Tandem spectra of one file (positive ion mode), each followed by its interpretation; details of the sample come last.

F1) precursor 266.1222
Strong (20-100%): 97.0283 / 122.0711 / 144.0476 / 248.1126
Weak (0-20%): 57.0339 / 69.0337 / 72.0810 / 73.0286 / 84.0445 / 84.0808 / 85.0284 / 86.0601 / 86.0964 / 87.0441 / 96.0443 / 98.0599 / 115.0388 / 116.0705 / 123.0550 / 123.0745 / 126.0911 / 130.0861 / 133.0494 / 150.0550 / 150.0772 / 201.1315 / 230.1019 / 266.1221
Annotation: Tentative composition C10H20NO7+. This spectrum alone may not be enough to confirm it. Some main peaks are unassigned, so the spectrum may be mixed. Eluted at 0.4 min.

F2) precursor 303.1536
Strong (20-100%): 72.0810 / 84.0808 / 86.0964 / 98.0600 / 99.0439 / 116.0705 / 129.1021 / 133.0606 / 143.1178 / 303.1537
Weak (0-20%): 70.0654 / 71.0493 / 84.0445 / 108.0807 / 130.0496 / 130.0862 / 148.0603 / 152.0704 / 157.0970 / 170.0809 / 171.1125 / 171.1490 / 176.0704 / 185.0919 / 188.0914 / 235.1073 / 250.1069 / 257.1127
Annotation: Ion C13H23N2O6+, likely [M+H]+ of C13H22N2O6; structure open. Eluted at 0.4 min.
Fragment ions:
  70.0654 C4H8N+
  71.0493 C4H7O+
  72.0810 C4H10N+
  84.0445 C4H6NO+
  84.0808 C5H10N+
  86.0964 C5H12N+
  98.0600 C5H8NO+
  99.0439 C5H7O2+
  108.0807 C7H10N+
  116.0705 C5H10NO2+
  129.1021 C6H13N2O+
  130.0496 C5H8NO3+
  130.0862 C6H12NO2+
  133.0606 C4H9N2O3+
  143.1178 C7H15N2O+
  148.0603 C5H10NO4+
  152.0704 C8H10NO2+
  157.0970 C7H13N2O2+
  170.0809 C8H12NO3+
  171.1125 C8H15N2O2+
  171.1490 C9H19N2O+
  176.0704 C10H10NO2+
  185.0919 C8H13N2O3+
  188.0914 C8H14NO4+
  235.1073 C12H15N2O3+
  250.1069 C13H16NO4+
  257.1127 C11H17N2O5+
  303.1537 precursor

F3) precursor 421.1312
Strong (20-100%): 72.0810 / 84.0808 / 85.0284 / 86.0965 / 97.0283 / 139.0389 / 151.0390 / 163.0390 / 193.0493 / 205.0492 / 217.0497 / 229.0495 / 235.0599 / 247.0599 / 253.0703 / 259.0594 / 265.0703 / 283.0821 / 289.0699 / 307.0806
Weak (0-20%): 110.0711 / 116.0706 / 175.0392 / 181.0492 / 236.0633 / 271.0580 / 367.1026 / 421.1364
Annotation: Fragments with one fitting formula: 116.0706 C5H10NO2+, 86.0965 C5H12N+, 85.0284 C4H5O2+, 84.0808 C5H10N+, 72.0810 C4H10N+. Commonly read as 86.0965 (leucine or isoleucine immonium), 84.0808 (lysine or pipecolate immonium), though other structures fit. No confident formula. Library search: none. Eluted at 0.4 min.

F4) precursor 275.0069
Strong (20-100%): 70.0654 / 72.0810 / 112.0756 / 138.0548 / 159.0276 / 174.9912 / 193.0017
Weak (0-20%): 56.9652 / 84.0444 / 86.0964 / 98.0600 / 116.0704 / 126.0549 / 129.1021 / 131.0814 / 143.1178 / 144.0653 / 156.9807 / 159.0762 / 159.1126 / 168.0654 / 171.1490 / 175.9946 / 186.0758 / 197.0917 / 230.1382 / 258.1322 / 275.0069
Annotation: Fragments with one fitting formula: 84.0444 C4H6NO+, 72.0810 C4H10N+, 70.0654 C4H8N+. Commonly read as 70.0654 (proline immonium), though other structures fit. No confident formula. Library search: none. Eluted at 0.4 min.

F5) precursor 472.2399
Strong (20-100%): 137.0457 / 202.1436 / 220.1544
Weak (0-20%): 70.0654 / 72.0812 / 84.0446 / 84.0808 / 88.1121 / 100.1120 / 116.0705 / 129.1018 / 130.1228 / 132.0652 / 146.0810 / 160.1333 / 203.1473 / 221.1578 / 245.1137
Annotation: Fragments with one fitting formula: 146.0810 C6H12NO3+, 88.1121 C5H14N+, 70.0654 C4H8N+. No confident formula. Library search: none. Eluted at 0.5 min.

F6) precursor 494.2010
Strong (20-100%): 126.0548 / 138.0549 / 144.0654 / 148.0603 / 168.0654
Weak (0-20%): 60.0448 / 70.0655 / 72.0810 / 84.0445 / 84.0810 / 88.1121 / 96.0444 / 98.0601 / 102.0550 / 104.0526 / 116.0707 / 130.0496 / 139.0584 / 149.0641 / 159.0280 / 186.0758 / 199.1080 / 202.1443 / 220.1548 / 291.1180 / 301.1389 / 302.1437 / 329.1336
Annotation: Tentatively CC(=O)NC1C(O)OC(CO)C(O)C1OC(C)C(=O)NC(C)C(=O)NC(CCC(=O)O)C(=O)O or a related isomer (C19H31N3O12, [M+H]+). Eluted at 0.5 min.
Fragment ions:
  70.0655 C4H8N+
  72.0810 C4H10N+
  84.0445 C4H6NO+
  88.1121 C5H14N+
  96.0444 C5H6NO+
  98.0601 C5H8NO+
  102.0550 C4H8NO2+
  116.0707 C5H10NO2+
  126.0548 C6H8NO2+
  130.0496 C5H8NO3+
  138.0549 C7H8NO2+
  144.0654 C6H10NO3+
  148.0603 C5H10NO4+
  159.0280 C6H7O5+
  168.0654 C8H10NO3+
  186.0758 C8H12NO4+
  199.1080 C9H15N2O3+
  202.1443 C10H20NO3+
  220.1548 C10H22NO4+
  291.1180 C11H19N2O7+
  301.1389 C13H21N2O6+
  329.1336 C14H21N2O7+
Structure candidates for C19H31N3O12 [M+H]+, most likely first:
  CC(=O)NC1C(O)OC(CO)C(O)C1OC(C)C(=O)NC(C)C(=O)NC(CCC(=O)O)C(=O)O, p=0.58
  not listed, p=0.42

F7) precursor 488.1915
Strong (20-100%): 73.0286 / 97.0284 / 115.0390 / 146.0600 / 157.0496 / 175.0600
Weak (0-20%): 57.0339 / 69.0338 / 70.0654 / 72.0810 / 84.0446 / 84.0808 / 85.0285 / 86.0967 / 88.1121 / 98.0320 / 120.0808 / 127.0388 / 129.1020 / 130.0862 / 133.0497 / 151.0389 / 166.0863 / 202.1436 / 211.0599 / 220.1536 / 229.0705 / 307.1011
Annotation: Fragments with one fitting formula: 120.0808 C8H10N+, 115.0390 C5H7O3+, 88.1121 C5H14N+, 86.0967 C5H12N+, 85.0285 C4H5O2+, 84.0808 C5H10N+, 73.0286 C3H5O2+, 72.0810 C4H10N+, 70.0654 C4H8N+, 69.0338 C4H5O+, 57.0339 C3H5O+. Formula candidates: C25H30NO9+, score 0.40. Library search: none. Eluted at 0.5 min.

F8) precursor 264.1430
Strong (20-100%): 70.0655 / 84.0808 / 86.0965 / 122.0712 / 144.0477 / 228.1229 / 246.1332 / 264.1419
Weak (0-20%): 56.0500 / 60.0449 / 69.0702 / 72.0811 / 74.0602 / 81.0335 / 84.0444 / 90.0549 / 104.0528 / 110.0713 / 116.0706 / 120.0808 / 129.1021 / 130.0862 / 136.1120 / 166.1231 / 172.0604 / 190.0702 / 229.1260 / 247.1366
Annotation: Tentative composition C11H22NO6+. Eluted at 0.6 min.
Fragment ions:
  56.0500 C3H6N+
  60.0449 C2H6NO+
  70.0655 C4H8N+
  72.0811 C4H10N+
  74.0602 C3H8NO+
  81.0335 C5H5O+
  84.0444 C4H6NO+
  84.0808 C5H10N+
  86.0965 C5H12N+
  116.0706 C5H10NO2+
  120.0808 C8H10N+
  130.0862 C6H12NO2+
  136.1120 C9H14N+
  166.1231 C10H16NO+
  190.0702 C7H12NO5+
  228.1229 C11H18NO4+
  246.1332 C11H20NO5+
  264.1419 precursor

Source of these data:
Organism or sample type: Mus musculus
Instrument: Q Exactive
Preparation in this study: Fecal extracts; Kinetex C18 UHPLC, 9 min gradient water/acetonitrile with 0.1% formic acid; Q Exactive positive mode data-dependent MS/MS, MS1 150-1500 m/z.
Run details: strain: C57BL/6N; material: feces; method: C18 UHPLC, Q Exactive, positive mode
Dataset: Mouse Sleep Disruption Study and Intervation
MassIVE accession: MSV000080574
